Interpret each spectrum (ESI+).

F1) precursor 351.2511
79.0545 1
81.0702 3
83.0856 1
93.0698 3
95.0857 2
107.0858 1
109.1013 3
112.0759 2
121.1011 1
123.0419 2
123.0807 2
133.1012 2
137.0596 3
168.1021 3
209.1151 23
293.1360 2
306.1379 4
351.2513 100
Ion formula C21H35O4+; adduct and structure open. This scan alone may not settle the call. Elutes at 12.8 min.

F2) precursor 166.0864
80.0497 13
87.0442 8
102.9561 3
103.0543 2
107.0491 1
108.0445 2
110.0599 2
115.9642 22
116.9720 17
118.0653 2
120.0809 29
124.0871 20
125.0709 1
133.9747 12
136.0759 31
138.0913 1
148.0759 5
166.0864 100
Likely formula C9H11NO2 ([M+H]+, ion C9H12NO2+). Elutes at 12.9 min.
Possible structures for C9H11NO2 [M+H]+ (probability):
  Phenylalanine, NC(Cc1ccccc1)C(=O)O: 0.09
  3-(hydroxymethyl)-6,7-dihydro-5H-indolizin-8-one, O=C1CCCn2c(CO)ccc21: 0.03
  none of these: 0.88
Annotated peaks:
  80.0497 = C5H6N+
  87.0442 = C4H7O2+
  103.0543 = C8H7+
  107.0491 = C7H7O+
  108.0445 = C6H6NO+
  110.0599 = C6H8NO+
  118.0653 = C8H8N+
  120.0809 = C8H10N+
  136.0759 = C8H10NO+
  138.0913 = C8H12NO+
  148.0759 = C9H10NO+
  166.0864 = C9H12NO2+ precursor

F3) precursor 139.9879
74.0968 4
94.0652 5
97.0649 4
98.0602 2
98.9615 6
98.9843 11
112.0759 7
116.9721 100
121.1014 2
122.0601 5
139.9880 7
Reads as inorganic or metal-containing ion. Elutes at 12.9 min.

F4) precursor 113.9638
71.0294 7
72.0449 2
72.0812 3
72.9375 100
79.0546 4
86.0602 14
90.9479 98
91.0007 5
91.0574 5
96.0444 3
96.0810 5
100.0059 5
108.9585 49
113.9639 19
Reads as iron adduct ion (FeC2H4NO+). Elutes at 12.9 min.

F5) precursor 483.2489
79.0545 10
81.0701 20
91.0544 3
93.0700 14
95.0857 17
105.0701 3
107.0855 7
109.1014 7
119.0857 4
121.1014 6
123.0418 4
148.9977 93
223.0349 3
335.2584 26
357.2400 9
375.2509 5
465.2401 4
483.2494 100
Tentative composition C23H41NaO7P+. Elutes at 13.0 min.
Possible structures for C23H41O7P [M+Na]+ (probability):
  CCC=CCC=CCC=CCCCCCCCC(=O)OCC(O)COP(=O)(O)OCC: 0.47
  none of these: 0.53
Annotated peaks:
  79.0545 = C6H7+
  81.0701 = C6H9+
  93.0700 = C7H9+
  95.0857 = C7H11+
  107.0855 = C8H11+
  109.1014 = C8H13+
  121.1014 = C9H13+
  123.0418 = C5H8NaO2+
  148.9977 = C2H7NaO4P+
  335.2584 = C21H35O3+
  375.2509 = C21H36NaO4+
  465.2401 = C23H39NaO6P+
  483.2494 = C23H41NaO7P+ precursor

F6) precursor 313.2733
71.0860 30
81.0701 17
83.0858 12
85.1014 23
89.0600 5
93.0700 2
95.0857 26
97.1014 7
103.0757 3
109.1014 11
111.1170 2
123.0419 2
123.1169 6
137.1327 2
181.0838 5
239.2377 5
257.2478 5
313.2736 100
Likely the lipid MG 16:0 (C19H38O4, [M+H-H2O]+). Elutes at 13.0 min.
Annotated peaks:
  71.0860 = C5H11+
  81.0701 = C6H9+
  83.0858 = C6H11+
  85.1014 = C6H13+
  93.0700 = C7H9+
  95.0857 = C7H11+
  97.1014 = C7H13+
  103.0757 = C5H11O2+
  109.1014 = C8H13+
  111.1170 = C8H15+
  123.1169 = C9H15+
  137.1327 = C10H17+
  239.2377 = C16H31O+
  257.2478 = C16H33O2+
  313.2736 = C19H37O3+ precursor

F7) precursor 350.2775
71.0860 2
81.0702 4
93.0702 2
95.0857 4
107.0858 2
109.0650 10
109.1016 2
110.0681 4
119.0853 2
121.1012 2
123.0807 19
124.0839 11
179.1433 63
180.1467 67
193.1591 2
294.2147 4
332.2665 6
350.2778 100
Ion formula C22H37O3+; adduct and structure open. What was isolated is the M+1 isotope of that ion. Elutes at 13.0 min.

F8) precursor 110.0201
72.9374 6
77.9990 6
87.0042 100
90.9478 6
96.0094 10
Reads as magnesium adduct ion (MgC2H4N3O+). Elutes at 13.0 min.

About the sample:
Sample origin: Solanum lycopersicum
Mass spectrometer: Q Exactive
Sample metadata: material: Core; method: Scherzo column, positive ESI, Q Exactive; extract: methanol-water (1:1)
Study: Tomato Endophyte Positive Mode
Keywords: Tomato, Endophyte
